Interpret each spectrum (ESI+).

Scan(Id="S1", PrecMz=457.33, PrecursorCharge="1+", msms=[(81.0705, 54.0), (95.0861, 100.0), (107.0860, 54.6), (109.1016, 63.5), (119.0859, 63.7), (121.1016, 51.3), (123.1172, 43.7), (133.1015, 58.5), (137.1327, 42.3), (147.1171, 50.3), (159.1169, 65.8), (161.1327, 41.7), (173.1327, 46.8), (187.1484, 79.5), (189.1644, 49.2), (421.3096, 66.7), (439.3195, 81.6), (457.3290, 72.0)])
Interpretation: Low-mass fragments fit 137.1327 C10H17+, 119.0859 C9H11+, 109.1016 C8H13+, 107.0860 C8H11+, 95.0861 C7H11+, 81.0705 C6H9+. No formula scored well. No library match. Retention 348 s.

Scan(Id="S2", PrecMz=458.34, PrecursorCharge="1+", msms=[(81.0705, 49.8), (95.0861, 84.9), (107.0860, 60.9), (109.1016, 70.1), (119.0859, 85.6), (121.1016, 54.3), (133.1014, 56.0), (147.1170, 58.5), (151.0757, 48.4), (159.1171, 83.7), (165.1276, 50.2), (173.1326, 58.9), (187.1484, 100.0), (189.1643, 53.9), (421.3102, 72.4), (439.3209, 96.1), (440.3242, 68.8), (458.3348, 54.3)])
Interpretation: Low-mass fragments fit 165.1276 C11H17O+, 119.0859 C9H11+, 109.1016 C8H13+, 107.0860 C8H11+, 95.0861 C7H11+, 81.0705 C6H9+. No formula scored well. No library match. Retention 348 s.

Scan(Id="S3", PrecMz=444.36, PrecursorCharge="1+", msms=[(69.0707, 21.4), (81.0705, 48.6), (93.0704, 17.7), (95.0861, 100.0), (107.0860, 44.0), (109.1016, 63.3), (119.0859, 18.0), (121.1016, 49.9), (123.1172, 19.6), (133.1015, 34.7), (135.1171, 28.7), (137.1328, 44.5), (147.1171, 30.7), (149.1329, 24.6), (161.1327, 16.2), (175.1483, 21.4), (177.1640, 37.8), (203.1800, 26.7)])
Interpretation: Low-mass fragments fit 137.1328 C10H17+, 119.0859 C9H11+, 109.1016 C8H13+, 107.0860 C8H11+, 95.0861 C7H11+, 93.0704 C7H9+, 81.0705 C6H9+, 69.0707 C5H9+. No formula scored well. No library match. Retention 349 s.

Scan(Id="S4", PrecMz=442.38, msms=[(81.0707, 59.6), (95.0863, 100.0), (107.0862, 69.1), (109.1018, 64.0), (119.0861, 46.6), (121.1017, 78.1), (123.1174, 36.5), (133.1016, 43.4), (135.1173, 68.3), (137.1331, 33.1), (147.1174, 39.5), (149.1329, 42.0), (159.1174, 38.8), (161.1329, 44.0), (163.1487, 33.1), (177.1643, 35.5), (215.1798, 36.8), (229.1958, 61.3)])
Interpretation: Low-mass fragments fit 163.1487 C12H19+, 137.1331 C10H17+, 119.0861 C9H11+, 109.1018 C8H13+, 107.0862 C8H11+, 95.0863 C7H11+, 81.0707 C6H9+. No formula scored well. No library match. Retention 350 s.

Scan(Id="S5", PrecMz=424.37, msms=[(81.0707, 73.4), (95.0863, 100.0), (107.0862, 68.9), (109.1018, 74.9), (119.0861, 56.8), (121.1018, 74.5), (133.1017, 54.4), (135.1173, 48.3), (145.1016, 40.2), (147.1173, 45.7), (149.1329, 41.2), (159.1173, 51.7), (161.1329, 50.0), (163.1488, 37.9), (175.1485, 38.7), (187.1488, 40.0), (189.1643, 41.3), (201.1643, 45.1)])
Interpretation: Low-mass fragments fit 163.1488 C12H19+, 119.0861 C9H11+, 109.1018 C8H13+, 107.0862 C8H11+, 95.0863 C7H11+, 81.0707 C6H9+. No formula scored well. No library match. Retention 350 s.

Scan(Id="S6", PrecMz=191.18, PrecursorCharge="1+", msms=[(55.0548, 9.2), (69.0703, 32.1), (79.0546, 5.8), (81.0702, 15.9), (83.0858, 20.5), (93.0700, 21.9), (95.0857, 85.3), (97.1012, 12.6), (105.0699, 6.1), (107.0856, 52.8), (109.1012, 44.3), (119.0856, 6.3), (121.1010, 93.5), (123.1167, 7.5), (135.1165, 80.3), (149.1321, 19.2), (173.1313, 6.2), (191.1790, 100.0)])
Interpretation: Low-mass fragments fit 119.0856 C9H11+, 109.1012 C8H13+, 107.0856 C8H11+, 105.0699 C8H9+, 97.1012 C7H13+, 95.0857 C7H11+, 93.0700 C7H9+, 83.0858 C6H11+, 81.0702 C6H9+, 79.0546 C6H7+, 69.0703 C5H9+, 55.0548 C4H7+. No formula scored well. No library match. Retention 352 s.

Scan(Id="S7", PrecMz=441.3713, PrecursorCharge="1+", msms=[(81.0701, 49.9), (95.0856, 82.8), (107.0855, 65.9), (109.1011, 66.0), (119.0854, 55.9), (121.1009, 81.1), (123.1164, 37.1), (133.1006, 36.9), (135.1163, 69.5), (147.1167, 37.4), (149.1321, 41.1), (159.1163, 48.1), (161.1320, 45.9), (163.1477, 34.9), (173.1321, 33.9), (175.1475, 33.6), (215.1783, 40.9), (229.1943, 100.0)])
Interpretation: Low-mass fragments fit 119.0854 C9H11+, 109.1011 C8H13+, 107.0855 C8H11+, 95.0856 C7H11+, 81.0701 C6H9+. No formula scored well. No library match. Retention 353 s.

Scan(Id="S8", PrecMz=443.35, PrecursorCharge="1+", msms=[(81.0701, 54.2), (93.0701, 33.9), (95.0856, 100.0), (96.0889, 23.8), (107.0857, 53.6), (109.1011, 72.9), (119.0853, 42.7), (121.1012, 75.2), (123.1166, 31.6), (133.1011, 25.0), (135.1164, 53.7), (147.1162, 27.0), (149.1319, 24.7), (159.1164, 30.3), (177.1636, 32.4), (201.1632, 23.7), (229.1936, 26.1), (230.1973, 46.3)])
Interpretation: Low-mass fragments fit 119.0853 C9H11+, 109.1011 C8H13+, 107.0857 C8H11+, 95.0856 C7H11+, 93.0701 C7H9+, 81.0701 C6H9+. No formula scored well. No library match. Retention 353 s.

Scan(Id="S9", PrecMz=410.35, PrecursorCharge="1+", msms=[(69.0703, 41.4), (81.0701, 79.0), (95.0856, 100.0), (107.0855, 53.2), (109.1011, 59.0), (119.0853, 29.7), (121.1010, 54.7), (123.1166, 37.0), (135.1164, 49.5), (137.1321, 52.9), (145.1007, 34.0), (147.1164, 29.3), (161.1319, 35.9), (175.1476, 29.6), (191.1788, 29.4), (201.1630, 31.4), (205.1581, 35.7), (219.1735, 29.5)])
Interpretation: Composition C29H45O+; not identified further. What was isolated is the M+1 isotope of that ion. (p = 0.98). Retention 353 s.

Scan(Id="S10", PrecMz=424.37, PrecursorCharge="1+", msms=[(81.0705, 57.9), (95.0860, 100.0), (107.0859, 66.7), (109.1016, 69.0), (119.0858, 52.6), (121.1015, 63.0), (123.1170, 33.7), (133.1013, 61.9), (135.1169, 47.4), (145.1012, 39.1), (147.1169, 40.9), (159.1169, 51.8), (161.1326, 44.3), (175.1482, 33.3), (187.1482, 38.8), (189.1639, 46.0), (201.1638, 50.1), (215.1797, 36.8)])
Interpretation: Low-mass fragments fit 119.0858 C9H11+, 109.1016 C8H13+, 107.0859 C8H11+, 95.0860 C7H11+, 81.0705 C6H9+. No formula scored well. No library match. Retention 353 s.

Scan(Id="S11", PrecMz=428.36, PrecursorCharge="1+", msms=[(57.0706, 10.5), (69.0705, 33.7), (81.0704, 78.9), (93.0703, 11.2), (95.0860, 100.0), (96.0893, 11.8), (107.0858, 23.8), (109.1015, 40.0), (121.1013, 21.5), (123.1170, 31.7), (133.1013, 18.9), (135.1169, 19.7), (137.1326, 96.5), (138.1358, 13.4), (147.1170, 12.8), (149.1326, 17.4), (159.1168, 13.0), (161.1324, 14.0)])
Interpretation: Tentative composition C29H47O2+. What was isolated is the M+1 isotope of that ion. (p = 0.85). Retention 354 s.

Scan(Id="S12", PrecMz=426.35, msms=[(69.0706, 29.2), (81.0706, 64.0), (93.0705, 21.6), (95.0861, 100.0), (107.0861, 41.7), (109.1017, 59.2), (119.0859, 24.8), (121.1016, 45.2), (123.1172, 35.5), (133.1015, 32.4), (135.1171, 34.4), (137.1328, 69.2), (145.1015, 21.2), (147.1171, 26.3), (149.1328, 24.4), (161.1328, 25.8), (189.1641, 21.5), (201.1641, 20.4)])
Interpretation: Low-mass fragments fit 137.1328 C10H17+, 119.0859 C9H11+, 109.1017 C8H13+, 107.0861 C8H11+, 95.0861 C7H11+, 93.0705 C7H9+, 81.0706 C6H9+, 69.0706 C5H9+. No formula scored well. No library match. Retention 355 s.

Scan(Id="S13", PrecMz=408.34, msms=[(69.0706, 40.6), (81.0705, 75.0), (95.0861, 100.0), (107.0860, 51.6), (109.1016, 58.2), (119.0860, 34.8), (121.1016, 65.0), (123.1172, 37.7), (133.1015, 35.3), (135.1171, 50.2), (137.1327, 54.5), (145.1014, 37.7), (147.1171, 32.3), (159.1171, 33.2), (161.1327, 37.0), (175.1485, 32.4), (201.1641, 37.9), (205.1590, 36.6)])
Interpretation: Low-mass fragments fit 137.1327 C10H17+, 119.0860 C9H11+, 109.1016 C8H13+, 107.0860 C8H11+, 95.0861 C7H11+, 81.0705 C6H9+, 69.0706 C5H9+. No formula scored well. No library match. Retention 355 s.

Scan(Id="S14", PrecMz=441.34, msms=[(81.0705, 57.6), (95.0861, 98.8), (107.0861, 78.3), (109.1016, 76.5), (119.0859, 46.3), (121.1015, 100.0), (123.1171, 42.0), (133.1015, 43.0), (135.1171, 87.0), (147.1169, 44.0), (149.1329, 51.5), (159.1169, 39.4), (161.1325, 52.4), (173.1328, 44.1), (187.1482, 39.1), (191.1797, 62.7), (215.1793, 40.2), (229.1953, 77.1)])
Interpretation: Low-mass fragments fit 119.0859 C9H11+, 109.1016 C8H13+, 107.0861 C8H11+, 95.0861 C7H11+, 81.0705 C6H9+. No formula scored well. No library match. Retention 356 s.

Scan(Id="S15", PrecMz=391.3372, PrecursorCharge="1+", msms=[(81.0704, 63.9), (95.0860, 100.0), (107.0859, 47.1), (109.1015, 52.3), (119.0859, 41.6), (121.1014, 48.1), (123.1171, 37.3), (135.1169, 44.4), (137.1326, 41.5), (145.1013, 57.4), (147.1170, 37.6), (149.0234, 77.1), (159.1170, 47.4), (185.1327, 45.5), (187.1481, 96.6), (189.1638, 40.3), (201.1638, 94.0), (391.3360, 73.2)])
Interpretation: Low-mass fragments fit 137.1326 C10H17+, 119.0859 C9H11+, 109.1015 C8H13+, 107.0859 C8H11+, 95.0860 C7H11+, 81.0704 C6H9+. No formula scored well. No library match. Retention 358 s.

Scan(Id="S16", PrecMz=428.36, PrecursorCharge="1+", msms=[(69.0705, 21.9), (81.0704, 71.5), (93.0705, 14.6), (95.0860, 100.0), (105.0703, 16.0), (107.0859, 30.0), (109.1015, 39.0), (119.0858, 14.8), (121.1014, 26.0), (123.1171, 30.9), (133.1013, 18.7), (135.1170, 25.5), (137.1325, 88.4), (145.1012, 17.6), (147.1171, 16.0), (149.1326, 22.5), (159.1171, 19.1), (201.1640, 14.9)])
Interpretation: Tentative composition C29H47O2+. What was isolated is the M+1 isotope of that ion. (p = 0.78). Retention 358 s.

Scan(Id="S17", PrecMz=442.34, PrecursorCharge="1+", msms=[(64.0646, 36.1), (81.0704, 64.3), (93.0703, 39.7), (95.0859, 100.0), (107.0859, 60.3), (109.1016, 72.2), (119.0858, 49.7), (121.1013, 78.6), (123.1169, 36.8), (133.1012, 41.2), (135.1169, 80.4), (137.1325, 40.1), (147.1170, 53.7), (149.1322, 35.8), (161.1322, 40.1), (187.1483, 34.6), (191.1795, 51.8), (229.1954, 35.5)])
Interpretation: Composition C29H45O3+; not identified further. What was isolated is the M+1 isotope of that ion. (p = 0.97). Retention 358 s.

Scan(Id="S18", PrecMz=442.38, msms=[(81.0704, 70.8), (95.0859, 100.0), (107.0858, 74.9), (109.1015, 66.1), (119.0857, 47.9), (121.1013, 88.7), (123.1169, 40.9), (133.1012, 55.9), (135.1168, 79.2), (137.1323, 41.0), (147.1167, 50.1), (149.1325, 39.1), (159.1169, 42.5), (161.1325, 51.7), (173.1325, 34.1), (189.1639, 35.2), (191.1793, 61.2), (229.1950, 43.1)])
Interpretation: Low-mass fragments fit 137.1323 C10H17+, 119.0857 C9H11+, 109.1015 C8H13+, 107.0858 C8H11+, 95.0859 C7H11+, 81.0704 C6H9+. No formula scored well. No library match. Retention 358 s.

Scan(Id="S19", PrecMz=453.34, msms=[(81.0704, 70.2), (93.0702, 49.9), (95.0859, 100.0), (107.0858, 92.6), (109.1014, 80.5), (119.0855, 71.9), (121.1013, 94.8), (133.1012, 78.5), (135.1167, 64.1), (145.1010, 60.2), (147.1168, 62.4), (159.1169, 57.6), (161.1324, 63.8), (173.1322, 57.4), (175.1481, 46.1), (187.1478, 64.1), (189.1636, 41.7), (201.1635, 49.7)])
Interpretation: Low-mass fragments fit 119.0855 C9H11+, 109.1014 C8H13+, 107.0858 C8H11+, 95.0859 C7H11+, 93.0702 C7H9+, 81.0704 C6H9+. No formula scored well. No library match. Retention 358 s.

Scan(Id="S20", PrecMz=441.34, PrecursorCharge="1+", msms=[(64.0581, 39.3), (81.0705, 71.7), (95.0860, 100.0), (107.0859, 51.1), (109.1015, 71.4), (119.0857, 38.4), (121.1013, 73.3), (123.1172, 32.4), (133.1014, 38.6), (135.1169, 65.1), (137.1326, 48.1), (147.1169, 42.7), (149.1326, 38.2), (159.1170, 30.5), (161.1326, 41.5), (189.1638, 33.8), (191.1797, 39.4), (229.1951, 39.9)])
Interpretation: Low-mass fragments fit 137.1326 C10H17+, 119.0857 C9H11+, 109.1015 C8H13+, 107.0859 C8H11+, 95.0860 C7H11+, 81.0705 C6H9+. No formula scored well. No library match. Retention 359 s.

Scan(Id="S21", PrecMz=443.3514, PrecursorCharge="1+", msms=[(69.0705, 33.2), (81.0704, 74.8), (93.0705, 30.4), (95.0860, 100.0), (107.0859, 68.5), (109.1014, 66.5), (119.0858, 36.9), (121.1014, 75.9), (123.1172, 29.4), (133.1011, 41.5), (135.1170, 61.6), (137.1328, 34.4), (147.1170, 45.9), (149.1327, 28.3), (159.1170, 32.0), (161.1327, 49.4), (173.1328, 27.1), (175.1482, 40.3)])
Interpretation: Low-mass fragments fit 137.1328 C10H17+, 119.0858 C9H11+, 109.1014 C8H13+, 107.0859 C8H11+, 95.0860 C7H11+, 93.0705 C7H9+, 81.0704 C6H9+, 69.0705 C5H9+. No formula scored well. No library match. Retention 359 s.

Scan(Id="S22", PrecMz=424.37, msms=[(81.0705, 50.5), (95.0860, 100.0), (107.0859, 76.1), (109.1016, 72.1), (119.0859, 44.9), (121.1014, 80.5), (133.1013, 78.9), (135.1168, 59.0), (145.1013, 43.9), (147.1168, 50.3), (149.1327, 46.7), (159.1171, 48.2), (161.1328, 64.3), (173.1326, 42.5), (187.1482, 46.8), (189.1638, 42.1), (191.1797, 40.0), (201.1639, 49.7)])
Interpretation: Low-mass fragments fit 119.0859 C9H11+, 109.1016 C8H13+, 107.0859 C8H11+, 95.0860 C7H11+, 81.0705 C6H9+. No formula scored well. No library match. Retention 359 s.

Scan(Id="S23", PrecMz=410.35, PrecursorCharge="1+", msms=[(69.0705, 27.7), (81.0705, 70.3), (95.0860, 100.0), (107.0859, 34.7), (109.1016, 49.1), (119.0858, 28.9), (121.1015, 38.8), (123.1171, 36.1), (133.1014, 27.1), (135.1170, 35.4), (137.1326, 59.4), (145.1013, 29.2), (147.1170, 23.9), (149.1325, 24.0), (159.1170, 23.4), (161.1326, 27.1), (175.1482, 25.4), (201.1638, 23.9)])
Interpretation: Composition C29H45O+; not identified further. What was isolated is the M+1 isotope of that ion. (p = 0.96). Retention 360 s.

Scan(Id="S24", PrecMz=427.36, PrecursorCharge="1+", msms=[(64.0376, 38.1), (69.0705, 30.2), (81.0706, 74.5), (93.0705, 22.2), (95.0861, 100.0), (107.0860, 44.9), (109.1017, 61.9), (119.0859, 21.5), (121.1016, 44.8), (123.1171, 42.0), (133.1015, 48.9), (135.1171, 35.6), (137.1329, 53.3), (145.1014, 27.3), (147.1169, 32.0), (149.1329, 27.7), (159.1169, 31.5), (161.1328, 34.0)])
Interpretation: Low-mass fragments fit 137.1329 C10H17+, 119.0859 C9H11+, 109.1017 C8H13+, 107.0860 C8H11+, 95.0861 C7H11+, 93.0705 C7H9+, 81.0706 C6H9+, 69.0705 C5H9+. No formula scored well. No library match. Retention 360 s.

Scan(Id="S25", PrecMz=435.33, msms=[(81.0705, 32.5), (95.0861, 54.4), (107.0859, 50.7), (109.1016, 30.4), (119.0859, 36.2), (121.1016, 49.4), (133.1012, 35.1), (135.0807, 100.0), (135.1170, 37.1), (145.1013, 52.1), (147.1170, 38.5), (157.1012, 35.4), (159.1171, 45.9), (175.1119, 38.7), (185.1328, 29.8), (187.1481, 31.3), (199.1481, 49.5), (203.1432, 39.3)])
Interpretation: Low-mass fragments fit 157.1012 C12H13+, 135.0807 C9H11O+, 119.0859 C9H11+, 109.1016 C8H13+, 107.0859 C8H11+, 95.0861 C7H11+, 81.0705 C6H9+. No formula scored well. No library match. Retention 361 s.

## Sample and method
Organism: Euphorbiaceae
Mass spectrometer: Q-Exactive Plus
Study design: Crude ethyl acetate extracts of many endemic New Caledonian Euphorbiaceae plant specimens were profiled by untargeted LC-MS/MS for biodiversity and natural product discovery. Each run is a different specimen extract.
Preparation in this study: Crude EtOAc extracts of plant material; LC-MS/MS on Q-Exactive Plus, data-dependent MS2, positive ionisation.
Sample metadata: setting: New Caledonia; material: plant crude extract; extract: ethyl acetate; method: Q-Exactive Plus, ddMS2, positive mode
Title: New Caledonian Euphorbiaceae part2
MassIVE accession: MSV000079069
